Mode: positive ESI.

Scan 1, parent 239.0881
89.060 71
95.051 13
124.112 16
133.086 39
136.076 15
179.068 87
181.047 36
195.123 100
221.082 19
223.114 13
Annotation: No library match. No formula scored well. Losses from the precursor: C2H4O2 to 179.068. Low-mass fragments fit 133.086 C6H13O3+, 89.060 C4H9O2+. Possible markers: 133.086 (polyethylene glycol unit), 89.060 (polyethylene glycol unit). Elutes at 0.7 min.

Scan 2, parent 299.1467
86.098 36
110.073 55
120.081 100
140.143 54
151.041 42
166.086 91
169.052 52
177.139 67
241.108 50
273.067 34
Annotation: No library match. No formula scored well. Low-mass fragments fit 140.143 C9H18N+, 120.081 C8H10N+. Possible markers: 120.081 (phenylalanine immonium). Elutes at 0.7 min.

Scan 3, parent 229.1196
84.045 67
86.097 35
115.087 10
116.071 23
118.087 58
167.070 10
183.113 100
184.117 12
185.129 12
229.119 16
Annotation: Tentatively Pyroglutamylvaline, CC(C)C(NC(=O)C1CCC(=O)N1)C(=O)O or a related isomer (C10H16N2O4, [M+H]+). Elutes at 0.7 min.
Structure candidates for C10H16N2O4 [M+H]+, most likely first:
- Pyroglutamylvaline, CC(C)C(NC(=O)C1CCC(=O)N1)C(=O)O, p=0.59
- 3-(3,6-dioxo-5-propan-2-ylpiperazin-2-yl)propanoic acid, CC(C)C1NC(=O)C(CCC(=O)O)NC1=O, p=0.04
- not listed, p=0.37
Peak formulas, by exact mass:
- 229.119: precursor
- 185.129: C9H17N2O2+ (CO2 lost)
- 183.113: C9H15N2O2+ (CH2O2 lost)
- 167.070: C9H11O3+ (CH6N2O lost)
- 118.087: C5H12NO2+
- 116.071: C5H10NO2+
- 115.087: C5H11N2O+
- 86.097: C5H12N+
- 84.045: C4H6NO+

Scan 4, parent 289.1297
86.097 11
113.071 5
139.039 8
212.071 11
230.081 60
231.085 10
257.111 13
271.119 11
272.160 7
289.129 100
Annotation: Ion C14H17N4O3+, likely [M+H]+ of C14H16N4O3; structure open. This scan alone may not settle the call. Elutes at 0.7 min.
Peak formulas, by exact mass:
- 289.129: precursor
- 271.119: C14H15N4O2+ (H2O lost)
- 230.081: C13H12NO3+ (CH5N3 lost)
- 212.071: C13H10NO2+ (CH7N3O lost)
- 139.039: C7H7O3+
- 113.071: C5H9N2O+
- 86.097: C5H12N+

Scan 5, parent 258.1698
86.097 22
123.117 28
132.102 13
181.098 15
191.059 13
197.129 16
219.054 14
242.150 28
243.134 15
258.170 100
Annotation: Best ion formula, uncertain: C13H24NO4+. Elutes at 0.7 min.

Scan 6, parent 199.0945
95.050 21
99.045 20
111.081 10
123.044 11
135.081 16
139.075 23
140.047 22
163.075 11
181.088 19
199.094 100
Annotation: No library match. No formula scored well. Low-mass fragments fit 123.044 C7H7O2+. Elutes at 0.7 min.

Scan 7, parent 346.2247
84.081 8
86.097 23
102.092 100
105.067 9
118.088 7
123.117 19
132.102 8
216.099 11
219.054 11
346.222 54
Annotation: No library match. No formula scored well. Low-mass fragments fit 132.102 C6H14NO2+, 123.117 C9H15+, 102.092 C5H12NO+, 86.097 C5H12N+, 84.081 C5H10N+. Possible markers: 86.097 (leucine or isoleucine immonium). Elutes at 0.7 min.

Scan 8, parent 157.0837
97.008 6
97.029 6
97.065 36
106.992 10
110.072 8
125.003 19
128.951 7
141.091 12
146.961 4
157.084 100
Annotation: Best ion formula, uncertain: C6H14NaO3+. This spectrum alone may not be enough to confirm it. Elutes at 0.7 min.

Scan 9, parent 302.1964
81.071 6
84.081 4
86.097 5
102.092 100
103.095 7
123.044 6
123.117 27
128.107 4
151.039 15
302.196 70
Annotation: [M+H]+ of C15H27NO5, probably CC1(C)CC(OC(=O)CCC(=O)O)CC(C)(C)N1CCO. Elutes at 0.7 min.
Structure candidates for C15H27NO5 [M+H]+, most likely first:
- CC1(C)CC(OC(=O)CCC(=O)O)CC(C)(C)N1CCO, p=0.71
- not listed, p=0.29
Peak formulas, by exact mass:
- 302.196: precursor
- 151.039: C8H7O3+
- 123.117: C9H15+
- 123.044: C7H7O2+
- 102.092: C5H12NO+
- 86.097: C5H12N+
- 84.081: C5H10N+ tetrahydropyridinium (piperidine type)
- 81.071: C6H9+

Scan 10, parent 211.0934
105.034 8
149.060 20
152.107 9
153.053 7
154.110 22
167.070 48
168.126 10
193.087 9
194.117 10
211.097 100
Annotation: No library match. No formula scored well. Elutes at 0.7 min.

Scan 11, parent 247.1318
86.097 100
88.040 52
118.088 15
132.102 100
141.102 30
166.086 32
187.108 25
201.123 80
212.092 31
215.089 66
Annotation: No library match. No formula scored well. Low-mass fragments fit 86.097 C5H12N+. Possible markers: 86.097 (leucine or isoleucine immonium). Elutes at 0.7 min.

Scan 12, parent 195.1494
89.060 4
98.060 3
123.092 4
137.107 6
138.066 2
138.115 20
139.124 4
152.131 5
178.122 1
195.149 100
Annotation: Composition C11H19N2O+; not identified further. This scan alone may not settle the call. Elutes at 0.8 min.
Peak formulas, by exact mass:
- 195.149: precursor
- 178.122: C11H16NO+ (NH3 lost)
- 139.124: C8H15N2+ (C3H4O lost)
- 137.107: C8H13N2+ (C3H6O lost)
- 98.060: C5H8NO+ (C6H11N lost)

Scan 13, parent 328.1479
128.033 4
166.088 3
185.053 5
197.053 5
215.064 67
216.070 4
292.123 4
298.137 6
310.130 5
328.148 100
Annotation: Best ion formula, uncertain: C12H23N3NaO6+. Elutes at 0.8 min.
Peak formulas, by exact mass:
- 328.148: precursor
- 298.137: C11H21N3NaO5+ (CH2O lost)
- 215.064: C6H12N2NaO5+
- 197.053: C6H10N2NaO4+
- 185.053: C5H10N2NaO4+
- 128.033: C5H6NO3+

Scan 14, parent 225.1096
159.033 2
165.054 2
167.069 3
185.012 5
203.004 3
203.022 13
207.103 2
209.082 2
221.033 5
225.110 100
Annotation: Best ion formula, uncertain: C10H18NaO4+. This scan alone may not settle the call. Elutes at 0.8 min.

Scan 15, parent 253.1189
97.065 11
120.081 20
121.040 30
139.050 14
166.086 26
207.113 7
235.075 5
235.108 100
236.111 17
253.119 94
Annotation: Ion C12H17N2O4+, likely [M+H]+ of C12H16N2O4; structure open. Elutes at 0.8 min.
Peak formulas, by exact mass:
- 253.119: precursor
- 235.108: C12H15N2O3+ (H2O lost)
- 207.113: C11H15N2O2+ (CH2O2 lost)
- 166.086: C9H12NO2+ (C3H5NO2 lost)
- 139.050: C6H7N2O2+
- 121.040: C6H5N2O+
- 120.081: C8H10N+
- 97.065: C6H9O+

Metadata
Source given for the study: Homo sapiens
MS platform: Q Exactive
Preparation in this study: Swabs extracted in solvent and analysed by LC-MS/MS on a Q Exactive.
This injection: area: passenger; material: car surface swab
Study: MS Group 3 through 3
